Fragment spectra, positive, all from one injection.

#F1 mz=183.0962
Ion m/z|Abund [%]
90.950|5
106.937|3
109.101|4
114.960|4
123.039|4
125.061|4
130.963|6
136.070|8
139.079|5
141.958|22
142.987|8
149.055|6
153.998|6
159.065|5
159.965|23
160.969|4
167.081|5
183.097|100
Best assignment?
Likely inorganic or metal-containing ion. This scan alone may not settle the call. tR 81 s.

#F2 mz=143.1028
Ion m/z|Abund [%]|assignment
79.048|1|
81.067|2|
83.041|5|
83.079|4|
84.953|1|
85.059|25|
97.094|8|
99.941|2|
107.079|15|
113.960|2|
114.087|2|
122.042|4|
125.022|1|
125.092|66|C6H14NaO+ loss of H2O
126.050|2|
126.095|6|
139.983|1|
143.103|100|C6H16NaO2+ precursor
Annotation?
Ion formula probably C6H16NaO2+. Another ion of the same compound would help confirm this. tR 84 s.

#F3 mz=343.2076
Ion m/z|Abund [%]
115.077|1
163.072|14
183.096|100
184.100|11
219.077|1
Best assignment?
Ion formula C16H32NaO6+; adduct and structure open. This scan alone may not settle the call. Some main peaks are unassigned, so the spectrum may be mixed. tR 87 s.

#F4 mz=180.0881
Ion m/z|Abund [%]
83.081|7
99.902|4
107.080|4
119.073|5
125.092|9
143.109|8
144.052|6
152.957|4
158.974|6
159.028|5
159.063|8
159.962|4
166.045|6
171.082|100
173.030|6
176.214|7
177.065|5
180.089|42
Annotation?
Ion formula probably C6H14NO5+. Possibly formed in the source. Some main peaks are unassigned, so the spectrum may be mixed. tR 88 s.

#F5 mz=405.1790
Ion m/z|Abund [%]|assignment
163.074|11|C10H11O2+
199.059|26|
217.072|14|
235.084|7|C15H11N2O+
245.067|100|
245.098|9|
245.122|6|
246.067|7|
249.016|6|
257.060|7|
263.035|7|
263.077|68|
264.082|7|
266.062|13|
303.083|9|
341.163|10|C23H21N2O+ loss of CH2O2 + H2O
359.171|10|C23H23N2O2+ loss of CH2O2
405.179|10|C24H25N2O4+ precursor
What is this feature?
Ion formula probably C24H25N2O4+. This scan alone may not settle the call. tR 89 s.

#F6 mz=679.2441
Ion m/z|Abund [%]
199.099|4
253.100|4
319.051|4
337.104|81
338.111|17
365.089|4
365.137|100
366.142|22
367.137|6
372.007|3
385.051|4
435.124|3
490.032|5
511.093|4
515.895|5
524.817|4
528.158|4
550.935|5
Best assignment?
No formula scored well. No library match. tR 107 s.

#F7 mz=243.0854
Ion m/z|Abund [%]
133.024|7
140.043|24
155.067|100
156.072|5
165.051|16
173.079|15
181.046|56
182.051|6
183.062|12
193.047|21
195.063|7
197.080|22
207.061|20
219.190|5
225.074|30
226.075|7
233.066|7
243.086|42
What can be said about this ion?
Ion formula probably C11H15O6+. Some main peaks are unassigned, so the spectrum may be mixed. tR 113 s.

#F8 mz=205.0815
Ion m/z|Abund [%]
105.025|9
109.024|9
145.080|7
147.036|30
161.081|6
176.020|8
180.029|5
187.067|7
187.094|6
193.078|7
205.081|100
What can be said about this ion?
Ion formula probably C10H14NaO3+. This scan alone may not settle the call. tR 117 s.

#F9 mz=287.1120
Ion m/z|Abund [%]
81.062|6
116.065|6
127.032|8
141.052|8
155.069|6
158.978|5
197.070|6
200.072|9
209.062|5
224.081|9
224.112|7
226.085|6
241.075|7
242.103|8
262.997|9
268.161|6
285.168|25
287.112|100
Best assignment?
Neutral losses: C5H8O4 to 155.069, C6H10O4 to 141.052. No formula scored well. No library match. tR 119 s.

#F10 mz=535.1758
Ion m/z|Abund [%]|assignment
183.089|5|
186.044|7|C10H5FN3+
219.110|5|
223.091|9|
225.082|5|
225.110|15|
235.072|6|
241.055|7|
292.098|4|
320.065|5|
323.104|5|
337.104|100|
338.108|5|
431.202|6|
454.033|6|
476.039|6|
520.121|5|
535.178|95|C25H26F3N4O6+ precursor
Identity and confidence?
Ion formula probably C25H26F3N4O6+. This scan alone may not settle the call. tR 120 s.

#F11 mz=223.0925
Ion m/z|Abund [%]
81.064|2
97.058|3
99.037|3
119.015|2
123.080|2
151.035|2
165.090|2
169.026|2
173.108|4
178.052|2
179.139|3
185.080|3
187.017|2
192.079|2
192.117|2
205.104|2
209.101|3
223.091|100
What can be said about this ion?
Ion formula probably C10H16NaO4+. This scan alone may not settle the call. tR 121 s.

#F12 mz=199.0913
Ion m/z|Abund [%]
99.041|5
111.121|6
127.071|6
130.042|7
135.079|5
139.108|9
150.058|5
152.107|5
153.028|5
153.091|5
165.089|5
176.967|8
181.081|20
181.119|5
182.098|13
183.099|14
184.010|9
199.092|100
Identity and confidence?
Neutral losses: H2O to 181.081. No formula scored well. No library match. tR 123 s.

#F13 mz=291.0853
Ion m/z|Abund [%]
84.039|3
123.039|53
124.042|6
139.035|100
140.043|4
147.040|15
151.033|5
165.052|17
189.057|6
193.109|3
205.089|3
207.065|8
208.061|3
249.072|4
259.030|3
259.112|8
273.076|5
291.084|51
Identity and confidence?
Ion formula C15H15O6+; adduct and structure open. This scan alone may not settle the call. Some main peaks are unassigned, so the spectrum may be mixed. tR 124 s.

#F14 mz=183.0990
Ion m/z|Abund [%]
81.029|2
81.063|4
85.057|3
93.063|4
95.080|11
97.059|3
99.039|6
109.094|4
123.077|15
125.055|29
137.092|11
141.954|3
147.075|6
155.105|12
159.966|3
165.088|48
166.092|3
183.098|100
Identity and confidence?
Neutral losses: H2O to 165.088, CO to 155.105, CH2O2 to 137.092, C2H4O2 to 123.077. Ranked ion formulas (unconfirmed): C5H15N2O5+ (score 0.51, explains 48%). Top candidate: [M+H]+ of C5H14N2O5. Assuming C5H15N2O5+: fragment formulas: 165.088 C5H13N2O4+, 147.075 C5H11N2O3+, 137.092 C4H13N2O3+, 125.055 C2H9N2O4+, 123.077 C3H11N2O3+. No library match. tR 124 s.

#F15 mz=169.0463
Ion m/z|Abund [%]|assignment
83.043|2|
109.021|2|
110.972|2|
111.039|4|
123.076|8|
137.019|4|C5H6NaO3+ loss of CH4O
138.037|2|
139.116|3|
141.050|32|C5H10NaO3+ loss of CO
142.055|3|
147.048|3|
151.039|2|
151.071|9|
154.020|2|
160.052|6|
163.006|2|
167.073|3|
169.048|100|C6H10NaO4+ precursor
Best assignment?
Ion formula probably C6H10NaO4+. This scan alone may not settle the call. tR 125 s.

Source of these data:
Species: Homo sapiens
Mass spectrometer: maXis
Material: skin
Clinical group: healthy
Data set: DrugMetabolism
